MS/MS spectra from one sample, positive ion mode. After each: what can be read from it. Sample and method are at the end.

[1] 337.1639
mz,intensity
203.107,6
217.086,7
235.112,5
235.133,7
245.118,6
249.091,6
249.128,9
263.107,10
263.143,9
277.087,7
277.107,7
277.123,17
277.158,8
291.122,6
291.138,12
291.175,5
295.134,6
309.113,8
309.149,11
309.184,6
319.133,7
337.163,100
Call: Precursor loses C2H6O to 291.122. tR 9.1 min.

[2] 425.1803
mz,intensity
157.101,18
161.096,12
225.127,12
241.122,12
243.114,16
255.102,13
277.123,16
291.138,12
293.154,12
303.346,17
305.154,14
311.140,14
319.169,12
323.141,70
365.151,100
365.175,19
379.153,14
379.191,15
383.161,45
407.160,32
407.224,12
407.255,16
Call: Ion formula probably C21H29O9+. This ion alone may not settle the call. Some main peaks are unassigned, so the spectrum may be mixed. tR 9.4 min.

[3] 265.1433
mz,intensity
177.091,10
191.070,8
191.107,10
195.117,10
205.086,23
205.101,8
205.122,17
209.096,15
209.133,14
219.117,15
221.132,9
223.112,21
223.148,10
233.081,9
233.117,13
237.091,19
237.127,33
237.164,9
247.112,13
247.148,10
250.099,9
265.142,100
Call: Ion formula probably C15H21O4+. tR 9.6 min.

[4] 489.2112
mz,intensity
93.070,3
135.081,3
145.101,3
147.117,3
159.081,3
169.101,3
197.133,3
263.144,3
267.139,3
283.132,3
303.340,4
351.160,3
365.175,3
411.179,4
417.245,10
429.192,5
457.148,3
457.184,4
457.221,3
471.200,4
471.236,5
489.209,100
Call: Precursor loses C2H4O2 to 429.192. Small ions: 169.101 C13H13+, 147.117 C11H15+, 145.101 C11H13+, 93.070 C7H9+. tR 10.1 min.

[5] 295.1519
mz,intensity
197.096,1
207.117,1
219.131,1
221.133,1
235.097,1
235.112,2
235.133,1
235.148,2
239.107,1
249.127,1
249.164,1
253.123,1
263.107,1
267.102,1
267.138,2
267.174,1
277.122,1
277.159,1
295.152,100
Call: Probably not a sample metabolite as such: calcium adduct ion, CaC14H27N2S+. Confidence 0.55. tR 10.2 min.

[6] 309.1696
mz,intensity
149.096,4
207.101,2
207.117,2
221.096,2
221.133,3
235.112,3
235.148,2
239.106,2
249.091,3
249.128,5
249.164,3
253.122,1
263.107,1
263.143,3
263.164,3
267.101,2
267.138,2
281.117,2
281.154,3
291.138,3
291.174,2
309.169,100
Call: Probably not a sample metabolite as such: calcium adduct ion, CaC15H29N2S+. Confidence 0.59. tR 10.5 min.

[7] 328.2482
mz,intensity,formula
95.086,9,C7H11+
99.081,7,C6H11O+
123.081,9,C8H11O+
135.117,7,C10H15+
140.107,39,C8H14NO+
141.091,8,C8H13O2+
158.118,100,C8H16NO2+
176.128,68,C8H18NO3+
208.120,7,
226.131,6,
240.111,6,
250.131,7,
254.126,14,
254.162,9,
268.143,17,
282.157,13,
296.136,10,
300.167,10,
303.341,8,
310.186,7,
310.238,15,C18H32NO3+ (H2O lost)
328.248,44,precursor
Call: C18H34NO4+; most likely C18H33NO4 as [M+H]+. No structure assigned. Confidence 0.86. tR 10.5 min.

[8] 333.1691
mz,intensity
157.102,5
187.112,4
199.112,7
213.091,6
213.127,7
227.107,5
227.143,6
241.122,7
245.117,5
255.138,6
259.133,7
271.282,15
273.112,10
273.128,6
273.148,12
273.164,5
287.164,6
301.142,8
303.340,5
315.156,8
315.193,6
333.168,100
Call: Precursor loses CH2O2 to 287.164, C2H4O2 to 273.148, C6H10O4 to 187.112. Small ions: 157.102 C12H13+. tR 10.8 min.

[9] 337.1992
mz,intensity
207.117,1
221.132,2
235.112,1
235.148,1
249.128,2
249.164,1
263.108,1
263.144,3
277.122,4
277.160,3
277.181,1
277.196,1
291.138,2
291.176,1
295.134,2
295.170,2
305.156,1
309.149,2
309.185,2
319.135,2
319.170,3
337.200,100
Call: Probably not a sample metabolite as such: calcium adduct ion, CaC17H33N2S+. Confidence 0.60. tR 11.2 min.

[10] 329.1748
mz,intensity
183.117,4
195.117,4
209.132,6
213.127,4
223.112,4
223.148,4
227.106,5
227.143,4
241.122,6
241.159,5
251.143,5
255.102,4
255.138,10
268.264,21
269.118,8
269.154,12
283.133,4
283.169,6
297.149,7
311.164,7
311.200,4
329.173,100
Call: Precursor loses CH4O to 297.149, C2H6O to 283.133, C2H4O2 to 269.154, C6H10O4 to 183.117. tR 11.3 min.

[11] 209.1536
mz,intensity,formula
93.070,1,C7H9+
95.086,1,C7H11+
97.065,3,C6H9O+
107.086,2,C8H11+
121.101,1,C9H13+ (C4H8O2 lost)
125.060,6,C7H9O2+ (C6H12 lost)
131.086,1,C10H11+ (C3H10O2 lost)
135.081,1,C9H11O+ (C4H10O lost)
139.075,2,C8H11O2+ (C5H10 lost)
143.070,5,
149.096,3,C10H13O+ (C3H8O lost)
149.133,2,C11H17+ (C2H4O2 lost)
153.091,1,C9H13O2+ (C4H8 lost)
166.078,2,
167.086,2,
173.133,2,C13H17+ (2 H2O lost)
179.086,3,
181.101,6,
191.143,3,C13H19O+ (H2O lost)
194.073,1,
194.109,5,
209.154,100,precursor
Call: The ion is C13H21O2+. Confidence 1.00. tR 11.4 min.

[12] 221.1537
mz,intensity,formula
119.086,9,C9H11+
121.101,5,C9H13+
123.081,7,C8H11O+ (C6H10O lost)
133.101,10,C10H13+ (C4H8O2 lost)
147.081,7,C10H11O+ (C4H10O lost)
147.117,9,C11H15+ (C3H6O2 lost)
161.060,6,
161.096,16,C11H13O+ (C3H8O lost)
161.132,13,C12H17+ (C2H4O2 lost)
165.091,5,C10H13O2+ (C4H8 lost)
175.148,11,C13H19+ (CH2O2 lost)
178.078,5,
179.071,8,
179.086,10,
185.133,7,C14H17+ (2 H2O lost)
189.091,6,
193.101,11,
193.159,7,C13H21O+ (CO lost)
203.107,5,
203.143,11,C14H19O+ (H2O lost)
206.109,20,
221.153,100,precursor
Call: The ion is C14H21O2+. Confidence 1.00. tR 11.5 min.

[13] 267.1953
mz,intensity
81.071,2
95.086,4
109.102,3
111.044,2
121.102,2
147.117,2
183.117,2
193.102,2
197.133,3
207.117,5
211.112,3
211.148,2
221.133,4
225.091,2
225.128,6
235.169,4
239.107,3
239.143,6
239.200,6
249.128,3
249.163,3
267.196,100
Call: The ion is C16H27O3+. tR 11.7 min.

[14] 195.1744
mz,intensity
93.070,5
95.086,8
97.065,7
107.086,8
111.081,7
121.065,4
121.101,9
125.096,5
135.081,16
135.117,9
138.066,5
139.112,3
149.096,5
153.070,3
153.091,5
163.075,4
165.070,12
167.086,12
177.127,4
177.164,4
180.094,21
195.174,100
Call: The ion is C13H23O+. tR 11.8 min.

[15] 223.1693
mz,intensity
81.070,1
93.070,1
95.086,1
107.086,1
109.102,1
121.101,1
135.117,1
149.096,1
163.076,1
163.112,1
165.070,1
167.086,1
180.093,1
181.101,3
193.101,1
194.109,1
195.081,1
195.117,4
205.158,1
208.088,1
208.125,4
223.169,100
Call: Ion formula probably C14H23O2+. tR 12.3 min.

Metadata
Listed for the study as a whole: Synechococcus, environmental samples
MS platform: Orbitrap QExactive HF
Preparation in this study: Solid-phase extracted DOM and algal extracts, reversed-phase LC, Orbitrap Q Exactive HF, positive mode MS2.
Material: marine DOM
Title: DOM Interlab-LCMS 2021 - lab15
